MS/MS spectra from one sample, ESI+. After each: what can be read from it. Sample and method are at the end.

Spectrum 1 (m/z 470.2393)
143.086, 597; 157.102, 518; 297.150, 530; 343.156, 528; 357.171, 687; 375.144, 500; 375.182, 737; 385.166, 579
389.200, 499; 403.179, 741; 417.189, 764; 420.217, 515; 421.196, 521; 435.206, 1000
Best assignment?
C23H36NO9+; most likely C23H32O9 as [M+NH4]+. No structure assigned. RT 445 s.

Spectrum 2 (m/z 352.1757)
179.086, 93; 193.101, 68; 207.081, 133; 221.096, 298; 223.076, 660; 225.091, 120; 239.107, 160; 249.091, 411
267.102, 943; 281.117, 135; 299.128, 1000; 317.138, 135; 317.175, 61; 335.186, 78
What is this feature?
C18H26NO6+; most likely C18H22O6 as [M+NH4]+. No structure assigned. RT 462 s.
Assigned peaks: m/z 179.086 C14H11+ loss of C4H15NO6 | m/z 193.101 C15H13+ loss of C3H13NO6 | m/z 207.081 C15H11O+ loss of C3H15NO5 | m/z 221.096 C16H13O+ loss of C2H13NO5 | m/z 223.076 C15H11O2+ loss of C3H15NO4 | m/z 225.091 C15H13O2+ loss of C3H13NO4 | m/z 239.107 C16H15O2+ loss of C2H11NO4 | m/z 249.091 C17H13O2+ loss of CH13NO4 | m/z 267.102 C17H15O3+ loss of CH11NO3 | m/z 281.117 C18H17O3+ loss of H9NO3 | m/z 299.128 C18H19O4+ loss of 2 H2O + NH3 | m/z 317.138 C18H21O5+ loss of H2O + NH3

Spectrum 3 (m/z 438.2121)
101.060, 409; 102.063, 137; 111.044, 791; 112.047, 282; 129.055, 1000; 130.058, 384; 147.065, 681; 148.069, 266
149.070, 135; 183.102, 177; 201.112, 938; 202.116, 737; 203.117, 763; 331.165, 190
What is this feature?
C22H32NO8+; most likely C22H28O8 as [M+NH4]+. No structure assigned. This scan alone may not settle the call. RT 447 s.
Assigned peaks: m/z 101.060 C5H9O2+ | m/z 111.044 C6H7O2+ | m/z 129.055 C6H9O3+ | m/z 147.065 C6H11O4+ | m/z 183.102 C10H15O3+ | m/z 201.112 C10H17O4+

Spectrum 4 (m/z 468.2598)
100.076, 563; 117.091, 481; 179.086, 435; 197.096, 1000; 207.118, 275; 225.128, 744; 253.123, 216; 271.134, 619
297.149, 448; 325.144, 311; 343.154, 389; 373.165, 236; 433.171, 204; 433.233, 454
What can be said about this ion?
The ion is C24H38NO8+. This scan alone may not settle the call. RT 469 s.
Assigned peaks: m/z 117.091 C6H13O2+ | m/z 179.086 C14H11+ | m/z 197.096 C14H13O+ | m/z 207.118 C16H15+ | m/z 225.128 C16H17O+ | m/z 253.123 C17H17O2+ | m/z 373.165 C21H25O6+ loss of C3H13NO2

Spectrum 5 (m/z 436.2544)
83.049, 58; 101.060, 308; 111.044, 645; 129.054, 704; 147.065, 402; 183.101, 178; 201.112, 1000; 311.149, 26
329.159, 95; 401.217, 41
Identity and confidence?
[M+NH4]+ of C20H34O9; best candidate, uncertain: (AA-BD)2 linear, O=C(O)CCCCC(=O)OCCCCOC(=O)CCCCC(=O)OCCCCO. Likely class: Hydroxy acids and derivatives. RT 447 s.
Candidates for C20H34O9 [M+NH4]+, with the chance of each: (AA-BD)2 linear, O=C(O)CCCCC(=O)OCCCCOC(=O)CCCCC(=O)OCCCCO: 0.63 | not listed: 0.37
Assigned peaks: m/z 83.049 C5H7O+ | m/z 101.060 C5H9O2+ | m/z 111.044 C6H7O2+ | m/z 129.054 C6H9O3+ | m/z 147.065 C6H11O4+ | m/z 183.101 C10H15O3+ | m/z 201.112 C10H17O4+ | m/z 401.217 C20H33O8+ loss of H2O + NH3

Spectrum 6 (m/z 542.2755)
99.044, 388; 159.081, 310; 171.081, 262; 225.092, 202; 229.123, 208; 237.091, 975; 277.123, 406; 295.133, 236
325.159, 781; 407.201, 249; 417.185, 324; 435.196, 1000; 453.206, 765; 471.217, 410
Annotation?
Small ions: 99.044 C5H7O2+. RT 471 s.

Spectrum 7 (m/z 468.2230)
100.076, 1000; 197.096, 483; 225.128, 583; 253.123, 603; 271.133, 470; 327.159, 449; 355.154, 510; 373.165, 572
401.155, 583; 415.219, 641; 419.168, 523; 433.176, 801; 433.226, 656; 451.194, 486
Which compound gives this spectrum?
Tentative composition C23H34NO9+. RT 463 s.
Assigned peaks: m/z 197.096 C14H13O+ | m/z 225.128 C16H17O+ | m/z 253.123 C17H17O2+ | m/z 271.133 C17H19O3+ loss of C6H15NO6 | m/z 327.159 C20H23O4+ loss of C3H11NO5 | m/z 355.154 C21H23O5+ loss of C2H11NO4 | m/z 373.165 C21H25O6+ loss of C2H9NO3

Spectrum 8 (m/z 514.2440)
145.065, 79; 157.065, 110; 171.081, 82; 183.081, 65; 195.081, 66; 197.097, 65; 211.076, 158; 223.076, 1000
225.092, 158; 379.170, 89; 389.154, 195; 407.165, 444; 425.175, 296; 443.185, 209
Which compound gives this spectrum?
C28H36NO8+; most likely C28H32O8 as [M+NH4]+. No structure assigned. RT 472 s.
Assigned peaks: m/z 145.065 C10H9O+ | m/z 157.065 C11H9O+ | m/z 171.081 C12H11O+ | m/z 183.081 C13H11O+ | m/z 195.081 C14H11O+ | m/z 197.097 C14H13O+ | m/z 211.076 C14H11O2+ | m/z 223.076 C15H11O2+ | m/z 225.092 C15H13O2+ | m/z 379.170 C27H23O2+ loss of CH13NO6 | m/z 425.175 C28H25O4+ loss of H11NO4 | m/z 443.185 C28H27O5+ loss of H9NO3

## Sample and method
Source given for the study: environmental samples
MS platform: Q Exactive
Preparation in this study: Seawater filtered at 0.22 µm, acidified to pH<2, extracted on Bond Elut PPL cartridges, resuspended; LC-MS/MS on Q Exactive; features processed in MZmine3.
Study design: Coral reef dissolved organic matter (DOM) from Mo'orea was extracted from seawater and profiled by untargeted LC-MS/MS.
Material: seawater DOM (PPL extract)
Setting: coral reef, Mo'orea
Method: Q Exactive LC-MS/MS, PPL extract
Dataset: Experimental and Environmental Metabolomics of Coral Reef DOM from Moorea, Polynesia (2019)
